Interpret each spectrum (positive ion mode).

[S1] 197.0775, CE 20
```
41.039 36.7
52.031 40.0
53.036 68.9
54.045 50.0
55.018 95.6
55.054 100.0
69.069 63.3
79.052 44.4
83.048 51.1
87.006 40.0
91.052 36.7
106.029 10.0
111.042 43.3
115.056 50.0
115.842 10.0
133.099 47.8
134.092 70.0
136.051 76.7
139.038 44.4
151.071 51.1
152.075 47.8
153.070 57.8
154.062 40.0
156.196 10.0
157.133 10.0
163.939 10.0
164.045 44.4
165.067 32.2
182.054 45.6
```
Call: Ion formula C10H13O4+; adduct and structure open. This scan alone may not settle the call. Estimated probability 0.97. Eluted at 494 s.
Possible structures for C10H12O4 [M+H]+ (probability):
  2,4,5-Trimethoxybenzaldehyde, COc1cc(OC)c(OC)cc1C=O: 0.07
  p-Benzoquinone, 2,5-dimethoxy-3,6-dimethyl-, COC1=C(C)C(=O)C(OC)=C(C)C1=O: 0.05
  4,5-dimethoxy-3,6-dimethylcyclohexa-3,5-diene-1,2-dione, COC1=C(C)C(=O)C(=O)C(C)=C1OC: 0.04
  Aurantiogliocladin, COC1=C(OC)C(=O)C(C)=C(C)C1=O: 0.03
  other: 0.81
Peak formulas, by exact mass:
  41.039 = C3H5+
  55.018 = C3H3O+
  55.054 = C4H7+
  69.069 = C5H9+
  79.052 = C6H7+
  83.048 = C5H7O+
  87.006 = C3H3O3+
  91.052 = C7H7+
  111.042 = C6H7O2+
  139.038 = C7H7O3+

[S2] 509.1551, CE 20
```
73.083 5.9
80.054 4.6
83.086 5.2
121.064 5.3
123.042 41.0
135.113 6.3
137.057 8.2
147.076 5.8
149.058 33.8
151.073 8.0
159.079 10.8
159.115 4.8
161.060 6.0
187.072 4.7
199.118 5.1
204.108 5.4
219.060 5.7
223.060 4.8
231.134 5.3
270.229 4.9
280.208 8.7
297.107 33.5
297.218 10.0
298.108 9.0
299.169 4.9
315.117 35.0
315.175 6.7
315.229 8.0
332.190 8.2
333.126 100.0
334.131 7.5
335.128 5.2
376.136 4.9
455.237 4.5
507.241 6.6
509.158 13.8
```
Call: Tentative composition C22H30NaO12+. This scan alone may not settle the call. Estimated probability 0.69. Eluted at 494 s.
Peak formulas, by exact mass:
  83.086 = C6H11+
  137.057 = C6H10NaO2+
  147.076 = C8H12NaO+
  161.060 = C10H9O2+
  219.060 = C10H12NaO4+
  223.060 = C11H11O5+
  297.107 = C16H18NaO4+
  315.117 = C16H20NaO5+
  333.126 = C16H22NaO6+
  509.158 = C22H30NaO12+ (precursor)

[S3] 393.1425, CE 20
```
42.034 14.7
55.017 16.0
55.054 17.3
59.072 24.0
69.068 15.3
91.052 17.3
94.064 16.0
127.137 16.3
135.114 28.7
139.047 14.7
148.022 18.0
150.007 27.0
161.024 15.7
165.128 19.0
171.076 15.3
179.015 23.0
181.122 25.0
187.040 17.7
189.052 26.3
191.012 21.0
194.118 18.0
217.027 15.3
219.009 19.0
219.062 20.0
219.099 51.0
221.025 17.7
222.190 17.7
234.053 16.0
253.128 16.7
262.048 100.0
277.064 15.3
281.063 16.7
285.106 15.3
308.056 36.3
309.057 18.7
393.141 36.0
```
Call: Fragments with one fitting formula: 69.068 C5H9+, 55.054 C4H7+, 55.017 C3H3O+, 42.034 C2H4N+. Eluted at 494 s.

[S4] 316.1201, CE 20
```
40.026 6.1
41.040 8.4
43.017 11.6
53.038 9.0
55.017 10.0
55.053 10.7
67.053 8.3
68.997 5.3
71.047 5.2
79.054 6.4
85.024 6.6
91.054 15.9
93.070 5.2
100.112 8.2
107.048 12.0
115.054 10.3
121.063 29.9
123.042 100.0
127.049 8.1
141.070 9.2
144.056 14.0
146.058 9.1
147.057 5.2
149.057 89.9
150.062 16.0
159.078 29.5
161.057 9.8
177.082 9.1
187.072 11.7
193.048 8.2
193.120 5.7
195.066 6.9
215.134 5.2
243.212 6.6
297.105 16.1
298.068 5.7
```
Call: Fragments with one fitting formula: 100.112 C6H14N+, 55.053 C4H7+, 55.017 C3H3O+, 43.017 C2H3O+, 41.040 C3H5+. Eluted at 494 s.

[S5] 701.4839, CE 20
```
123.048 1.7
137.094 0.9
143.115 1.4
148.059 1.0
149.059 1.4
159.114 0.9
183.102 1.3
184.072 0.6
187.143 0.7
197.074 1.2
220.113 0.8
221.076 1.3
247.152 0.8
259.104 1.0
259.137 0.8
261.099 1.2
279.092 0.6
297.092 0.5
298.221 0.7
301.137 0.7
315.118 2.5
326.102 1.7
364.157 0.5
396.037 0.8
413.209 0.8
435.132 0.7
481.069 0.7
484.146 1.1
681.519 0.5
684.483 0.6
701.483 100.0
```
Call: Ion C36H66N6NaO6+, likely [M+Na]+ of C36H66N6O6; structure open. This ion alone may not settle the call. Estimated probability 0.73. Eluted at 495 s.
Peak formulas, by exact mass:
  149.059 = C9H9O2+
  183.102 = C10H15O3+
  220.113 = C16H14N+
  701.483 = C36H66N6NaO6+ (precursor)

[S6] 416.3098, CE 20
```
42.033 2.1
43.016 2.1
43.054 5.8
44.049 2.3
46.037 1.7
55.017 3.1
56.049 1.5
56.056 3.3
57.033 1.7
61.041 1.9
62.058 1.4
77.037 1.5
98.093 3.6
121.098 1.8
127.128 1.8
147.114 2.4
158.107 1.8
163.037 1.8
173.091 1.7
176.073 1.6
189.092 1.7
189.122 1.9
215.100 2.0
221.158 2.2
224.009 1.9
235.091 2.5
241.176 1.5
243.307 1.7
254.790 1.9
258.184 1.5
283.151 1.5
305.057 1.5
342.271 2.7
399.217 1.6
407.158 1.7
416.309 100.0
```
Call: Tentative composition C26H42NO3+. This scan alone may not settle the call. Eluted at 495 s.

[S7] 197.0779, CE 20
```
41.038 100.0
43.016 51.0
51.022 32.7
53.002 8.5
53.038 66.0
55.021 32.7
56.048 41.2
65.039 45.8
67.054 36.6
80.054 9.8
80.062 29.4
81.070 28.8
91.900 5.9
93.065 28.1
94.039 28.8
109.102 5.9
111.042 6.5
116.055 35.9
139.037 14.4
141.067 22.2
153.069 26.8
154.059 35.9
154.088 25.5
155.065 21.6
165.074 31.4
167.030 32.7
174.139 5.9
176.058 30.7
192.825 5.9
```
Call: Ion formula C10H13O4+; adduct and structure open. This scan alone may not settle the call. Estimated probability 0.96. Eluted at 495 s.
Peak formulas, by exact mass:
  41.038 = C3H5+
  43.016 = C2H3O+
  51.022 = C4H3+
  53.002 = C3HO+
  53.038 = C4H5+
  65.039 = C5H5+
  67.054 = C5H7+
  81.070 = C6H9+
  109.102 = C8H13+
  111.042 = C6H7O2+
  139.037 = C7H7O3+

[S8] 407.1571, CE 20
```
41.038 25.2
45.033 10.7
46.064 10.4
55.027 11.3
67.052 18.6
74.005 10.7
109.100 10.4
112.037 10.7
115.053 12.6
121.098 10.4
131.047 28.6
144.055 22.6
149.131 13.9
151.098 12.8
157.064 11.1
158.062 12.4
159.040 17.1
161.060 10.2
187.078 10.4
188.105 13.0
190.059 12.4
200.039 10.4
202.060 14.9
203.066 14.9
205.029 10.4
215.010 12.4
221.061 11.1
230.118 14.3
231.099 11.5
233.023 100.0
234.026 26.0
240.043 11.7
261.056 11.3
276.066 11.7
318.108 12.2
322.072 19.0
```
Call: Fragments with one fitting formula: 55.027 C2H3N2+, 46.064 C2H8N+, 45.033 C2H5O+, 41.038 C3H5+. Ranked ion formulas (unconfirmed): C23H23N2O5+ (score 0.22, explains 96%). Eluted at 495 s.

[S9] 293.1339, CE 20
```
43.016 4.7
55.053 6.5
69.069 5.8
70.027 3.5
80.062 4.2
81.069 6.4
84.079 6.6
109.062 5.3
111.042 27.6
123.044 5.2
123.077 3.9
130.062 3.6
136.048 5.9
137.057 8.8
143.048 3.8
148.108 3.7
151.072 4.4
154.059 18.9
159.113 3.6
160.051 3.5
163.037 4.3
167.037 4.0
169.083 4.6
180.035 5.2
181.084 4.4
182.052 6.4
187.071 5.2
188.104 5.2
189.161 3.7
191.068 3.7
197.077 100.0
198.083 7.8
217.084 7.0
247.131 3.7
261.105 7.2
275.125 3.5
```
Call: Fragments with one fitting formula: 84.079 C5H10N+, 69.069 C5H9+, 55.053 C4H7+. Eluted at 495 s.

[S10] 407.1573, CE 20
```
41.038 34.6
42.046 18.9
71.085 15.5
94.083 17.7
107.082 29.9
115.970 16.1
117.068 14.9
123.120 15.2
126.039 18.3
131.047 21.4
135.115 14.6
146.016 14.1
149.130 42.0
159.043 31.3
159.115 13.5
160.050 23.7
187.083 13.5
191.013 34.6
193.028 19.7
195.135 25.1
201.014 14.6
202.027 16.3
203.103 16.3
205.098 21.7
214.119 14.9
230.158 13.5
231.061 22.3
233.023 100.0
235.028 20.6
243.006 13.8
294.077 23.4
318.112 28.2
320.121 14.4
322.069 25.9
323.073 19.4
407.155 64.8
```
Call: Fragments with one fitting formula: 71.085 C5H11+, 41.038 C3H5+. Eluted at 495 s.

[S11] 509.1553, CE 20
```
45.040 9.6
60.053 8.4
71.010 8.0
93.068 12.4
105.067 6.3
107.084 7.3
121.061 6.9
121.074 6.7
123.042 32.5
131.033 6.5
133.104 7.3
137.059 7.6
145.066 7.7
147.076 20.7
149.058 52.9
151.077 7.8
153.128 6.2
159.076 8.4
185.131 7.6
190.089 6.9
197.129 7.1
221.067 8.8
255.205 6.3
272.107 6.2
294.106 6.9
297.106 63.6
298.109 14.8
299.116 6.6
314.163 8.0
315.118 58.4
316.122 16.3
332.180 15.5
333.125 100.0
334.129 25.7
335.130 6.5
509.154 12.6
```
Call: Tentative composition C22H30NaO12+. This scan alone may not settle the call. Estimated probability 0.69. Eluted at 495 s.
Peak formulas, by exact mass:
  71.010 = CH4NaO2+
  121.061 = C6H10NaO+
  131.033 = C5H7O4+
  137.059 = C8H9O2+
  145.066 = C10H9O+
  147.076 = C8H12NaO+
  153.128 = C10H17O+
  159.076 = C9H12NaO+
  221.067 = C8H13O7+
  297.106 = C16H18NaO4+
  333.125 = C16H22NaO6+

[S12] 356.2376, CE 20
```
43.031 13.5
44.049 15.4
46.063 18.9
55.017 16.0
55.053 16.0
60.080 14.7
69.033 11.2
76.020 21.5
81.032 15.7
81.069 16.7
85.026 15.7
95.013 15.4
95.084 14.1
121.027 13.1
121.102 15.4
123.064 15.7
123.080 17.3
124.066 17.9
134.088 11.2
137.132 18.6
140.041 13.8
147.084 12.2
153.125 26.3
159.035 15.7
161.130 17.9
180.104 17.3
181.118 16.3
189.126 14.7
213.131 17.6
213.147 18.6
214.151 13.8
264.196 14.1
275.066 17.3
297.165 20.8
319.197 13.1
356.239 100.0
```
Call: Tentative composition C19H34NO5+. This scan alone may not settle the call. Estimated probability 0.90. Eluted at 495 s.
Peak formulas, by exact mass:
  44.049 = C2H6N+
  46.063 = C2H8N+
  55.017 = C3H3O+
  55.053 = C4H7+
  60.080 = C3H10N+
  69.033 = C4H5O+
  81.032 = C5H5O+
  81.069 = C6H9+
  95.013 = C5H3O2+
  95.084 = C7H11+
  121.027 = C7H5O2+
  121.102 = C9H13+
  123.064 = C4H11O4+
  123.080 = C8H11O+
  137.132 = C10H17+
  153.125 = C10H17O+
  161.130 = C12H17+
  189.126 = C13H17O+
  213.147 = C12H21O3+
  264.196 = C16H26NO2+
  297.165 = C16H25O5+
  356.239 = C19H34NO5+ (precursor)

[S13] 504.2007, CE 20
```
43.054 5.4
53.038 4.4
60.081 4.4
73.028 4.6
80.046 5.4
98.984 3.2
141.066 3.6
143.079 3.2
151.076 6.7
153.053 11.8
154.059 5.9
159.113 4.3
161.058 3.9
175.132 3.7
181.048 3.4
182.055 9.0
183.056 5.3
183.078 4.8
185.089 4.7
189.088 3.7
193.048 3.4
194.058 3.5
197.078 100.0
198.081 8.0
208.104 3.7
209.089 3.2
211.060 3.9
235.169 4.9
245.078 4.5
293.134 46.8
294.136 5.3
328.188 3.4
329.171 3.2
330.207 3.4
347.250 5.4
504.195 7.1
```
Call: Ion C22H34NO12+, likely [M+NH4]+ of C22H30O12; structure open. This scan alone may not settle the call. Estimated probability 0.92. Eluted at 496 s.
Peak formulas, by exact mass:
  43.054 = C3H7+
  53.038 = C4H5+
  73.028 = C3H5O2+
  151.076 = C9H11O2+
  153.053 = C8H9O3+
  183.078 = C13H11O+
  197.078 = C10H13O4+
  235.169 = C15H23O2+
  245.078 = C14H13O4+
  293.134 = C16H21O5+

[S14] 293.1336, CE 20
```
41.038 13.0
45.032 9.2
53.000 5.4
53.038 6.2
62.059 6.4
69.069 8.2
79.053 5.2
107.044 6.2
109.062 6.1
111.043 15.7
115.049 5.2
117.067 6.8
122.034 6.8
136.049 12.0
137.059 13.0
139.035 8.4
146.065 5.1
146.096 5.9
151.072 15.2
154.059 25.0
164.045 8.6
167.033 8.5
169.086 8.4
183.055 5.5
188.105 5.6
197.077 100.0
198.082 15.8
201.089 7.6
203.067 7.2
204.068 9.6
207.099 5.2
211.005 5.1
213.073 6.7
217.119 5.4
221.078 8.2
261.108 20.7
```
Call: Neutral losses: CH4O to 261.108. Fragments with one fitting formula: 69.069 C5H9+, 62.059 C2H8NO+, 45.032 C2H5O+, 41.038 C3H5+. Eluted at 496 s.

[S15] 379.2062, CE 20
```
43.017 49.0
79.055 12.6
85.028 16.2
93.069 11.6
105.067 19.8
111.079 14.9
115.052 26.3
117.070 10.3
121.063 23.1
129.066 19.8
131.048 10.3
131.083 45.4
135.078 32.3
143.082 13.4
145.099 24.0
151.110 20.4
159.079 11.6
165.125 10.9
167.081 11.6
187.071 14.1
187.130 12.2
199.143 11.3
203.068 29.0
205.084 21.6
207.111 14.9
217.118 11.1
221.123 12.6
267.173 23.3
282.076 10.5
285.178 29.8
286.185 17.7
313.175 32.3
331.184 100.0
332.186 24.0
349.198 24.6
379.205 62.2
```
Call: Tentative composition C21H31O6+. This scan alone may not settle the call. Estimated probability 0.83. Eluted at 496 s.
Possible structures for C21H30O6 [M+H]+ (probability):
  6-beta-Hydroxycortisol, CC12CCC(=O)C=C1C(O)CC1C2C(O)CC2(C)C1CCC2(O)C(=O)CO: 0.17
  18-hydroxycortisol, CC12CCC(=O)C=C1CCC1C2C(O)CC2(CO)C1CCC2(O)C(=O)CO: 0.03
  other: 0.80
Peak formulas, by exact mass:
  43.017 = C2H3O+
  79.055 = C6H7+
  85.028 = C4H5O2+
  93.069 = C7H9+
  111.079 = C7H11O+
  115.052 = C9H7+
  117.070 = C9H9+
  121.063 = C8H9O+
  131.048 = C9H7O+
  131.083 = C10H11+
  145.099 = C11H13+
  151.110 = C10H15O+
  159.079 = C11H11O+
  165.125 = C11H17O+
  187.130 = C10H19O3+
  203.068 = C12H11O3+
  205.084 = C12H13O3+
  267.173 = C19H23O+
  313.175 = C20H25O3+
  349.198 = C20H29O5+
  379.205 = C21H31O6+ (precursor)

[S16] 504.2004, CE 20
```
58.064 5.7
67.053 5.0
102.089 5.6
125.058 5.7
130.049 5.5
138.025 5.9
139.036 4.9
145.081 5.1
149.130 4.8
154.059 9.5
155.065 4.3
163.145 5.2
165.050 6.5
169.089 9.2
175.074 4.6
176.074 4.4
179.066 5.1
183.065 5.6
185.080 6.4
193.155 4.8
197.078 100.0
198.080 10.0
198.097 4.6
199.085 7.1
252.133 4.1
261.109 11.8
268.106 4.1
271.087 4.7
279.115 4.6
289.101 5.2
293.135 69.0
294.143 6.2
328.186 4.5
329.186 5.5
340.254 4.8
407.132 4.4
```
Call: Ion C22H34NO12+, likely [M+NH4]+ of C22H30O12; structure open. This scan alone may not settle the call. Estimated probability 0.91. Eluted at 496 s.
Peak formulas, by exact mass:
  67.053 = C5H7+
  125.058 = C7H9O2+
  175.074 = C11H11O2+
  183.065 = C9H11O4+
  185.080 = C9H13O4+
  197.078 = C10H13O4+
  198.097 = C6H16NO6+
  261.109 = C15H17O4+
  293.135 = C16H21O5+
  407.132 = C20H23O9+

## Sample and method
Organism: Homo sapiens
MS platform: Bruker TIMS tof MS
Preparation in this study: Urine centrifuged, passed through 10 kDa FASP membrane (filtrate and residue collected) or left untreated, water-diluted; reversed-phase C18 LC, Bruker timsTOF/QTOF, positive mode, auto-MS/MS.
Material: urine
Extract: untreated raw urine
Sample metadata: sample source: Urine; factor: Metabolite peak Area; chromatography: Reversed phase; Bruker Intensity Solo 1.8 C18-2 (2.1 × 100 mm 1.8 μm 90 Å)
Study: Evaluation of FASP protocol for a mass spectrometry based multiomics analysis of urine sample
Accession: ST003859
